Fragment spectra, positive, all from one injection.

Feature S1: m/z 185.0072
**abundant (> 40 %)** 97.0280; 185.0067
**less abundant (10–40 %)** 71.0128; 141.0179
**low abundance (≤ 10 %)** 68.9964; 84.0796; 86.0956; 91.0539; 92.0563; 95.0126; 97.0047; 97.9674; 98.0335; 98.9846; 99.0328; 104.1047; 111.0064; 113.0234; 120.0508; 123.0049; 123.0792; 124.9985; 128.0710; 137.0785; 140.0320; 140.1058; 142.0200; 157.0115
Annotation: [M+H]+ of C7H4O6; best candidate, uncertain: Chelidonic acid, O=C(O)c1cc(=O)cc(C(=O)O)o1. Observed at 0.3 min.
Ranked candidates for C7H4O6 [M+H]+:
- 68% Chelidonic acid, O=C(O)c1cc(=O)cc(C(=O)O)o1
- 21% 4-oxopyran-2,3-dicarboxylic acid, O=C(O)c1occc(=O)c1C(=O)O
- 11% something else
Peaks:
- m/z 185.0067 C7H5O6+ precursor
- m/z 157.0115 C6H5O5+
- m/z 141.0179 C6H5O4+
- m/z 97.0280 C5H5O2+
- m/z 95.0126 C5H3O2+
- m/z 71.0128 C3H3O2+
- m/z 68.9964 C3HO2+

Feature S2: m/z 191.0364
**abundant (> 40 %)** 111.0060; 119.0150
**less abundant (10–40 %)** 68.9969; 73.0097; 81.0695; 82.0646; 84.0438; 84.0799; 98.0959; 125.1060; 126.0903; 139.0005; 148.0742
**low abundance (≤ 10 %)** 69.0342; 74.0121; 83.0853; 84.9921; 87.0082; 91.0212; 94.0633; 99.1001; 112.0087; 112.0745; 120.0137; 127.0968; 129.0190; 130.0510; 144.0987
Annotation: Small ions: 87.0082 C3H3O3+, 83.0853 C6H11+. Observed at 0.3 min.

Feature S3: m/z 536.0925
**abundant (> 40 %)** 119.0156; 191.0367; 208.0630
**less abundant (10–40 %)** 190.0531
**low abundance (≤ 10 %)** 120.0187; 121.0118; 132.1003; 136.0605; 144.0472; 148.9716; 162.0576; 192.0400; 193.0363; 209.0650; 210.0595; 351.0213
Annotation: Candidate ion formulas, none certain: C16H26NO17S+ 0.33. Observed at 0.4 min.

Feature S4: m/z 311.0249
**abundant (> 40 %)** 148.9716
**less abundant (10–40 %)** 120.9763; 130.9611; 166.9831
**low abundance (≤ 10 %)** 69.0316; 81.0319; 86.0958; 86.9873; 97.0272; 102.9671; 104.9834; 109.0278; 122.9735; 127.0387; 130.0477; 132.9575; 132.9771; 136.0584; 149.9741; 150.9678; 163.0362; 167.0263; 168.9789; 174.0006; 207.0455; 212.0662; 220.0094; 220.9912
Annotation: Likely inorganic or metal-containing ion. Observed at 0.4 min.

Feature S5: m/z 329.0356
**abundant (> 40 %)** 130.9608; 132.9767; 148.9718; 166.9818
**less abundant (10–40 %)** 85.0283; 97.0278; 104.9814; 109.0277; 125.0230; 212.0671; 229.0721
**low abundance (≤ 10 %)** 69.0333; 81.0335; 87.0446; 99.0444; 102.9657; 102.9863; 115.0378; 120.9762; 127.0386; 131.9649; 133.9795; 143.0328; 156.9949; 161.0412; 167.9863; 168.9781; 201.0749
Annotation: Candidate ion formulas, none certain: C10H17O8S2+ 0.10. Neutral losses: C6H10O5 to 166.9818, C6H12O6 to 148.9718. Small ions: 85.0283 C4H5O2+. Observed at 0.4 min.

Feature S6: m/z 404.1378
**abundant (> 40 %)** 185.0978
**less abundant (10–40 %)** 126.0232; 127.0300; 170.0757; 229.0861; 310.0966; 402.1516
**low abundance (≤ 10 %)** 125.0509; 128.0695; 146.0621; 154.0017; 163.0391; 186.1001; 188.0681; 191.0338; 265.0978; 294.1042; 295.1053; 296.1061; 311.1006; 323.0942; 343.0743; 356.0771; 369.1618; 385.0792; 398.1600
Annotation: Unassigned. Observed at 0.9 min.

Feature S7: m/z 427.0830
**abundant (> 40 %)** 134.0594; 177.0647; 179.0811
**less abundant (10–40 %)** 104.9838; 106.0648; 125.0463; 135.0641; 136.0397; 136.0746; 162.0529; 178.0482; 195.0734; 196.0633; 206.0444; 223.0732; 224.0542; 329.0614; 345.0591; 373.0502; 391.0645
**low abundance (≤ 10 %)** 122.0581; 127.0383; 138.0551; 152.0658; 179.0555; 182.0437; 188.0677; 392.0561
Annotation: Candidate ion formulas, none certain: C14H23N2O9S2+ 0.11. Neutral losses: 3 H2O to 373.0502. Small ions: 106.0648 C7H8N+. Observed at 0.9 min.

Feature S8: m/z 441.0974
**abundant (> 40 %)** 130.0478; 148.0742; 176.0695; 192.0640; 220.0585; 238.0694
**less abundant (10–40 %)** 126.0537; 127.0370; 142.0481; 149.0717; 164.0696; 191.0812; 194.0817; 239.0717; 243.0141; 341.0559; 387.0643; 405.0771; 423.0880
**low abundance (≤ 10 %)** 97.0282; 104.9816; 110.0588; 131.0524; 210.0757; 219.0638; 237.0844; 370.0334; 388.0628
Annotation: Neutral losses: H2O to 423.0880, 2 H2O to 405.0771, 3 H2O to 387.0643. Observed at 1.1 min.

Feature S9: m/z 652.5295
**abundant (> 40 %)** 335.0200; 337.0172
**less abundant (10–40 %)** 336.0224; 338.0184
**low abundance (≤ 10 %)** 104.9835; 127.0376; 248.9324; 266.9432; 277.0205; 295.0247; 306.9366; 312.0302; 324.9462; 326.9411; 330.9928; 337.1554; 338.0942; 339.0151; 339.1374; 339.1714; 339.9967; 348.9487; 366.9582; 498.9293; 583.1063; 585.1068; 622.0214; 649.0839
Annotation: Candidate ion formulas, none certain: C35H75NO7P+ 0.13. Observed at 1.6 min.

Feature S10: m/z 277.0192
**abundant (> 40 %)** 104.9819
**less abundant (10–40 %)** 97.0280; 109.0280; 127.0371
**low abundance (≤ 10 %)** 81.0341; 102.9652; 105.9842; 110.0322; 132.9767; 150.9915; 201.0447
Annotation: Candidate ion formulas, none certain: C6H11N2NaO7P+ 0.14. Observed at 1.7 min.

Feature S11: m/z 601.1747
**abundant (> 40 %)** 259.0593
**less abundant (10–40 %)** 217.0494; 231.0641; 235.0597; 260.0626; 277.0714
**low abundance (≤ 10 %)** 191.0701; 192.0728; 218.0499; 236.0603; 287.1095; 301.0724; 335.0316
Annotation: Ion formula probably C26H33O16+. Observed at 1.8 min.
Peaks:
- m/z 287.1095 C13H19O7+
- m/z 277.0714 C14H13O6+
- m/z 259.0593 C14H11O5+
- m/z 235.0597 C12H11O5+
- m/z 231.0641 C13H11O4+
- m/z 217.0494 C12H9O4+
- m/z 191.0701 C11H11O3+

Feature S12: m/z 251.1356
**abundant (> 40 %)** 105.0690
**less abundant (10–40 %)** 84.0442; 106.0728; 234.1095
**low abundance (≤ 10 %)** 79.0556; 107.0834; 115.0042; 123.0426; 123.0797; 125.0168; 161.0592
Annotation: Candidate ion formulas, none certain: C11H20N2NaO3+ 0.11. Neutral losses: NH3 to 234.1095. Small ions: 84.0442 C4H6NO+. Often a marker: 84.0442 (glutamate or glutamine fragment); isomers are possible. Observed at 2.3 min.

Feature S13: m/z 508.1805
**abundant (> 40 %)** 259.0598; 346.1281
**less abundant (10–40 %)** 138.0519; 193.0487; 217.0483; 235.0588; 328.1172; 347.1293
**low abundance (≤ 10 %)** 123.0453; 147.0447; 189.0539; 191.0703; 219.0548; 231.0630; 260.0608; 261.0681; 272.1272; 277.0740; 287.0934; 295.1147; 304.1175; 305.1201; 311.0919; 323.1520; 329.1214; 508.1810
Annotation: Candidate ion formulas, none certain: C24H30NO11+ 0.38. Neutral losses: C6H10O5 to 346.1281, C6H12O6 to 328.1172. Observed at 2.9 min.

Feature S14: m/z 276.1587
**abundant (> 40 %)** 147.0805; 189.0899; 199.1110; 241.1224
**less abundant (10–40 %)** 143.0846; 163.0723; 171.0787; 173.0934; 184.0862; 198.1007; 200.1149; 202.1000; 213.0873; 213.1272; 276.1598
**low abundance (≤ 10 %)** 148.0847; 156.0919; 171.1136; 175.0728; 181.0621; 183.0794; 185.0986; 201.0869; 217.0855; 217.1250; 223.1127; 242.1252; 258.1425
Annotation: Ion formula probably C16H22NO3+. Observed at 2.9 min.
Peaks:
- m/z 276.1598 C16H22NO3+ precursor
- m/z 241.1224 C16H17O2+
- m/z 223.1127 C16H15O+
- m/z 217.0855 C13H13O3+
- m/z 213.1272 C15H17O+
- m/z 199.1110 C14H15O+
- m/z 189.0899 C12H13O2+
- m/z 183.0794 C13H11O+
- m/z 171.0787 C12H11O+
- m/z 147.0805 C10H11O+
- m/z 143.0846 C11H11+

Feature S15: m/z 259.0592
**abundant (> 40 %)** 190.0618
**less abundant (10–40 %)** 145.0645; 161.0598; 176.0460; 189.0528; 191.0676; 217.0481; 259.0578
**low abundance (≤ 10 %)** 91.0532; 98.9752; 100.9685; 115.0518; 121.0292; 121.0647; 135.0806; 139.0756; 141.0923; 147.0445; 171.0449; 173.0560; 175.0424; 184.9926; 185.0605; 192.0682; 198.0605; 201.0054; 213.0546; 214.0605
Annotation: Ion formula probably C14H11O5+. Observed at 3.1 min.
Peaks:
- m/z 259.0578 C14H11O5+ precursor
- m/z 217.0481 C12H9O4+
- m/z 213.0546 C13H9O3+
- m/z 189.0528 C11H9O3+
- m/z 185.0605 C12H9O2+
- m/z 161.0598 C10H9O2+
- m/z 147.0445 C9H7O2+
- m/z 145.0645 C10H9O+

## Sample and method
Source given for the study: food metagenome
Mass spectrometer: maXis
Preparation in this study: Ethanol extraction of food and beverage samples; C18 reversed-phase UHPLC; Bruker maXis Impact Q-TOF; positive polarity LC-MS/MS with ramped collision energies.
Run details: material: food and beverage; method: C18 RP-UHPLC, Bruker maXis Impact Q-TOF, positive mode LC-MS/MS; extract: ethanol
Data set: Global Foodomics dataset 3500
Tags: food
